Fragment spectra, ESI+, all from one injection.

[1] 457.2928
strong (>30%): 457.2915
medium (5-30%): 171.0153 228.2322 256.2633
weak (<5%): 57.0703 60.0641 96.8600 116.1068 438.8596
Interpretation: By mass alone: 116.1068 C6H14NO+, 57.0703 C4H9+. Observed at 6.4 min.

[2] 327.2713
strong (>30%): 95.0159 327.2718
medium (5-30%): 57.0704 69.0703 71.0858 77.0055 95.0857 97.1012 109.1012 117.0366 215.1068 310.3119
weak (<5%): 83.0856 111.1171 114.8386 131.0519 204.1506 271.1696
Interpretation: By mass alone: 109.1012 C8H13+, 97.1012 C7H13+, 95.0857 C7H11+, 71.0858 C5H11+, 69.0703 C5H9+, 57.0704 C4H9+. Observed at 6.5 min.

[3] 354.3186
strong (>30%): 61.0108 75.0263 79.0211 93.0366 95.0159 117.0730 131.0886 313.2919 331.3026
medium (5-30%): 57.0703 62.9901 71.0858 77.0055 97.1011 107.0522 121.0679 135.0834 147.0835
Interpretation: By mass alone: 97.1011 C7H13+, 71.0858 C5H11+, 57.0703 C4H9+. Observed at 6.5 min.

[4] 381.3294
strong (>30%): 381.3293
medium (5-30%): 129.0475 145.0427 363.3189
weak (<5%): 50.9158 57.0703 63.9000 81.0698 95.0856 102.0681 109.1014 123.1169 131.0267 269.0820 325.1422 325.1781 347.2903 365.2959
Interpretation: Neutral losses: H2O to 363.3189. By mass alone: 123.1169 C9H15+, 109.1014 C8H13+, 95.0856 C7H11+, 81.0698 C6H9+, 57.0703 C4H9+. Observed at 6.6 min.

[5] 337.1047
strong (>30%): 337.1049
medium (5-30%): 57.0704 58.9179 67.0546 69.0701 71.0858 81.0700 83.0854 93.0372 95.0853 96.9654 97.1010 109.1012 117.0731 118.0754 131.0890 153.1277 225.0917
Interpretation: Tentative composition C18H18NaO5+. A better scan would help confirm this. Observed at 6.9 min.
Fragment ions: 57.0704 C4H9+; 67.0546 C5H7+; 69.0701 C5H9+; 71.0858 C5H11+; 81.0700 C6H9+; 83.0854 C6H11+; 95.0853 C7H11+; 97.1010 C7H13+; 109.1012 C8H13+; 225.0917 C15H13O2+; 337.1049 C18H18NaO5+ precursor

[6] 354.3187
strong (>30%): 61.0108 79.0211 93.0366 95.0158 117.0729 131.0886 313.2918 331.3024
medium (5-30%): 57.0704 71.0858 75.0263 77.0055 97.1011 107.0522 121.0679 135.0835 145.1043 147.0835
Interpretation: By mass alone: 97.1011 C7H13+, 71.0858 C5H11+, 57.0704 C4H9+. Observed at 7.0 min.

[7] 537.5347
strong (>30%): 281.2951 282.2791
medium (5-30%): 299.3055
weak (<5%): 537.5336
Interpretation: Likely N-[2-(hexadecanoylamino)ethyl]hexadecanamide, CCCCCCCCCCCCCCCC(=O)NCCNC(=O)CCCCCCCCCCCCCCC or a close isomer (C34H68N2O2, [M+H]+). Observed at 9.7 min.
Fragment ions: 281.2951 C18H37N2+; 282.2791 C18H36NO+; 299.3055 C18H39N2O+; 537.5336 C34H69N2O2+ precursor
Structure candidates for C34H68N2O2 [M+H]+, most likely first: 0.73 N-[2-(hexadecanoylamino)ethyl]hexadecanamide, CCCCCCCCCCCCCCCC(=O)NCCNC(=O)CCCCCCCCCCCCCCC; 0.04 2-hexyl-N-[2-(2-hexyldecanoylamino)ethyl]decanamide, CCCCCCCCC(CCCCCC)C(=O)NCCNC(=O)C(CCCCCC)CCCCCCCC; 0.23 something else

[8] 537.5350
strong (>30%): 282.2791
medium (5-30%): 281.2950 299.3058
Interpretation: Likely N-[2-(hexadecanoylamino)ethyl]hexadecanamide, CCCCCCCCCCCCCCCC(=O)NCCNC(=O)CCCCCCCCCCCCCCC or a close isomer (C34H68N2O2, [M+H]+). Observed at 10.0 min.
Fragment ions: 281.2950 C18H37N2+; 282.2791 C18H36NO+; 299.3058 C18H39N2O+
Structure candidates for C34H68N2O2 [M+H]+, most likely first: 0.72 N-[2-(hexadecanoylamino)ethyl]hexadecanamide, CCCCCCCCCCCCCCCC(=O)NCCNC(=O)CCCCCCCCCCCCCCC; 0.04 2-hexyl-N-[2-(2-hexyldecanoylamino)ethyl]decanamide, CCCCCCCCC(CCCCCC)C(=O)NCCNC(=O)C(CCCCCC)CCCCCCCC; 0.24 something else

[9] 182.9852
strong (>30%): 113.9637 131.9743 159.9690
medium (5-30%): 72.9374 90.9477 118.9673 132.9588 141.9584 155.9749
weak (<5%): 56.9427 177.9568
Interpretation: Likely inorganic or metal-containing ion. Observed at 10.5 min.

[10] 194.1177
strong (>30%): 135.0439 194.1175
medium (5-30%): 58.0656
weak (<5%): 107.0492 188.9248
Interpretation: Tentatively (4-carboxyphenyl)methyl-trimethylazanium, C[N+](C)(C)Cc1ccc(C(=O)O)cc1 or a related isomer (C11H16NO2, [M]+). Observed at 10.6 min.
Fragment ions: 58.0656 C3H8N+; 107.0492 C7H7O+ (C4H9NO lost); 135.0439 C8H7O2+ (C3H9N lost); 194.1175 C11H16NO2+ precursor
Structure candidates for C11H16NO2 [M]+, most likely first: 0.35 (4-carboxyphenyl)methyl-trimethylazanium, C[N+](C)(C)Cc1ccc(C(=O)O)cc1; 0.06 (3-carboxyphenyl)methyl-trimethylazanium, C[N+](C)(C)Cc1cccc(C(=O)O)c1; 0.59 something else

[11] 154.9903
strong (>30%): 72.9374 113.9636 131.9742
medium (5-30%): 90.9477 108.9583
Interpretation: Likely inorganic or metal-containing ion. Observed at 10.6 min.

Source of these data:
Acquired on: Q Exactive
Run type: blank
Project: Bacteriophage
